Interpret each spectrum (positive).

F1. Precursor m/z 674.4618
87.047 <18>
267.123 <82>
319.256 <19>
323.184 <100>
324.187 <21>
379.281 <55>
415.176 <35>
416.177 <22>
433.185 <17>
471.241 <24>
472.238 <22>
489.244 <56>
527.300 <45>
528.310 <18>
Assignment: Tentative composition C39H64NO8+. Another ion of the same compound would help confirm this. RT 512 s.
Peak formulas, by exact mass: 267.123: C14H19O5+ | 323.184: C18H27O5+ | 379.281: C23H39O4+ | 433.185: C23H29O8+

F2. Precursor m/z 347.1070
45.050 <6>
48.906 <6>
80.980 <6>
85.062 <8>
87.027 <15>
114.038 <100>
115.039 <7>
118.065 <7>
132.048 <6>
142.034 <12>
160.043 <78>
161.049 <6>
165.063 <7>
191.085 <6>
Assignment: Tentative composition C17H19N2O4S+. RT 222 s.
Peak formulas, by exact mass: 80.980: C4HS+ | 87.027: C4H7S+ | 114.038: C5H8NS+ | 118.065: C8H8N+ | 132.048: C5H10NOS+ | 160.043: C6H10NO2S+

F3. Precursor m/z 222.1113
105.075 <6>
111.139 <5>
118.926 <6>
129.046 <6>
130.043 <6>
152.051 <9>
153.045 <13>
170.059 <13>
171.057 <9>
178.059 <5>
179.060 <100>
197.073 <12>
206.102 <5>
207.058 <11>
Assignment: Probably not a sample metabolite as such: calcium adduct ion, CaC6H20N3O3+. RT 288 s.

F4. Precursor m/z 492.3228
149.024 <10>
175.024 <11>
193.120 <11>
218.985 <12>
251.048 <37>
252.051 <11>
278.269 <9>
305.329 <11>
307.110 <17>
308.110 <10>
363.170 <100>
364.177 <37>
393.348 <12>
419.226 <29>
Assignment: Tentative composition C30H42N3O3+. This scan alone may not settle the call. RT 494 s.
Peak formulas, by exact mass: 149.024: C8H5O3+ | 307.110: C18H15N2O3+ | 363.170: C22H23N2O3+

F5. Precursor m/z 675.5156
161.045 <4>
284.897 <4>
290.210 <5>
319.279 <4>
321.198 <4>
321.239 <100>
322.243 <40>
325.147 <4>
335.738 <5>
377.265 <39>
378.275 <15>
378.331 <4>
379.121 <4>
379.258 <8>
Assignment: Tentative composition C39H72NaO7+. RT 477 s.
Peak formulas, by exact mass: 161.045: C6H9O5+ | 321.239: C18H34NaO3+ | 377.265: C21H38NaO4+

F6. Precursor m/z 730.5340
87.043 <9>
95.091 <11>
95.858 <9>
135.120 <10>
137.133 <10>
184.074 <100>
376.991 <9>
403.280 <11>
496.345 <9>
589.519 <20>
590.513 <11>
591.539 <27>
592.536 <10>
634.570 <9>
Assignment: Tentative composition C40H77NO8P+. RT 504 s.
Peak formulas, by exact mass: 137.133: C10H17+ | 184.074: C5H15NO4P+ | 589.519: C38H69O4+ | 590.513: C37H68NO4+ | 591.539: C38H71O4+

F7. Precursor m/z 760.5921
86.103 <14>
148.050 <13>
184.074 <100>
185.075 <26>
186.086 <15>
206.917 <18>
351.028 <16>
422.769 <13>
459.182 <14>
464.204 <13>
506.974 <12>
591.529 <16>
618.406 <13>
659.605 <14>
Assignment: Tentative composition C42H83NO8P+. This scan alone may not settle the call. RT 434 s.

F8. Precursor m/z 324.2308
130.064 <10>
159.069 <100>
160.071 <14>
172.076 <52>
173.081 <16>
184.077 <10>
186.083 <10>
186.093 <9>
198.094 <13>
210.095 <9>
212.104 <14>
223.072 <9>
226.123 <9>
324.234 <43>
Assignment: Tentative composition C22H30NO+. RT 411 s.
Peak formulas, by exact mass: 130.064: C9H8N+ | 172.076: C11H10NO+ | 184.077: C12H10NO+ | 186.093: C12H12NO+ | 226.123: C15H16NO+ loss of C7H14 | 324.234: C22H30NO+ precursor

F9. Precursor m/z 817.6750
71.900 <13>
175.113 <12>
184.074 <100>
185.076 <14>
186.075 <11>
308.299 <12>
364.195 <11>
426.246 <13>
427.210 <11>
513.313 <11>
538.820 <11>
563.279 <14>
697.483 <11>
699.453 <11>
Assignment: Tentative composition C46H94N2O7P+. This scan alone may not settle the call. RT 454 s.

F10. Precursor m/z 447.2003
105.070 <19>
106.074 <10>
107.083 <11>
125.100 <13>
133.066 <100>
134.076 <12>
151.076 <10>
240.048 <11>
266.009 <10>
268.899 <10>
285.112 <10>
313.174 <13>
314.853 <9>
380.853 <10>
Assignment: Tentative composition C24H31O8+. RT 322 s.
Peak formulas, by exact mass: 105.070: C8H9+ | 133.066: C9H9O+ | 151.076: C9H11O2+ | 285.112: C17H17O4+

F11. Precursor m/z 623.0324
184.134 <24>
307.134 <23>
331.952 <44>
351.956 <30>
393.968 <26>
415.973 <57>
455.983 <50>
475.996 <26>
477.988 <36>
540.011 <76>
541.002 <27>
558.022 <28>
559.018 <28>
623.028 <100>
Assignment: Neutral losses: CH2O2 + H2O to 559.018. No formula scored well. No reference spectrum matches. RT 191 s.

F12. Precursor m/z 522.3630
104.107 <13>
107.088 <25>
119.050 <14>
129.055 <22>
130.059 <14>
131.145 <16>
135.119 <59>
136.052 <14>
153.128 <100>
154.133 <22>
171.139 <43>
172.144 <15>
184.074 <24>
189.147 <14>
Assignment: The ion is C26H52NO9+. RT 444 s.

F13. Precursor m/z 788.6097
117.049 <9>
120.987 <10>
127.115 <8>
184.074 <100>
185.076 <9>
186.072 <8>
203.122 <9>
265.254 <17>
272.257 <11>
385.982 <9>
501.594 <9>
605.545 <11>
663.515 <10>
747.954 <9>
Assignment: The ion is C44H87NO8P+. This scan alone may not settle the call. RT 455 s.
Peak formulas, by exact mass: 184.074: C5H15NO4P+ | 265.254: C18H33O+ | 272.257: C16H34NO2+

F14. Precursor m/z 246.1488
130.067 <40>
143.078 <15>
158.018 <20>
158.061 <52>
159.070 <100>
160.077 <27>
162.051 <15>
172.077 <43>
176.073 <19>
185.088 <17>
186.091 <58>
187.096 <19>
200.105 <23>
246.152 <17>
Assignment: C15H20NO2+; most likely C15H19NO2 as [M+H]+. No structure assigned. Some main peaks are unassigned, so the spectrum may be mixed. RT 306 s.

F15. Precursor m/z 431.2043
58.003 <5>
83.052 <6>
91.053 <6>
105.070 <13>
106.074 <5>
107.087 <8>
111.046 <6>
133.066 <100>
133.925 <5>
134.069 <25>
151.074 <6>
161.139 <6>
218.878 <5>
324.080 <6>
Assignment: The ion is C24H31O7+. This scan alone may not settle the call. RT 348 s.
Peak formulas, by exact mass: 105.070: C8H9+ | 133.066: C9H9O+ | 151.074: C9H11O2+

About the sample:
Source given for the study: Homo sapiens
MS platform: maXis
Preparation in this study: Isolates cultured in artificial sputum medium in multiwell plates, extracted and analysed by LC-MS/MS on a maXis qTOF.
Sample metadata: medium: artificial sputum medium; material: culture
Study: CF Strains ASM Media
